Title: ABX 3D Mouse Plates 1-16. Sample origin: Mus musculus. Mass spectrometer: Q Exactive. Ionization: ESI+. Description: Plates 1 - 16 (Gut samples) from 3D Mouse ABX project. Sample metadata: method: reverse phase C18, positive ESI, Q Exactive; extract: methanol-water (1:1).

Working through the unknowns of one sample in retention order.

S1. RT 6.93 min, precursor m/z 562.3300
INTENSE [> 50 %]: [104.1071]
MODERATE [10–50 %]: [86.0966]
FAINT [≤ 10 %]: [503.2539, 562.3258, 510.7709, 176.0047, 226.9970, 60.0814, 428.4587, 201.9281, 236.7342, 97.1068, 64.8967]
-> Tentatively the lipid LPC 18:0 (C26H54NO7P, [M+K]+).
Fragment ions: 562.3258 C26H54KNO7P+ (precursor); 503.2539 C23H45KO7P+ loss of C3H9N; 104.1071 C5H14NO+; 86.0966 C5H12N+

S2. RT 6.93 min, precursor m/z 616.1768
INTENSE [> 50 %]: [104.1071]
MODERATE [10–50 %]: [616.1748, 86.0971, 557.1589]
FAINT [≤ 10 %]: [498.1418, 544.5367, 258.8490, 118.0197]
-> Small ions: 104.1071 C5H14NO+, 86.0971 C5H12N+.

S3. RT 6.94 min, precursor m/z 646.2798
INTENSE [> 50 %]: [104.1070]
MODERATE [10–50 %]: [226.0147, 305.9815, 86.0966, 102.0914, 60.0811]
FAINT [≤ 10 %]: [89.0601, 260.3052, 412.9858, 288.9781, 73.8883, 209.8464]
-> Small ions: 104.1070 C5H14NO+, 89.0601 C4H9O2+, 86.0966 C5H12N+, 60.0811 C3H10N+.
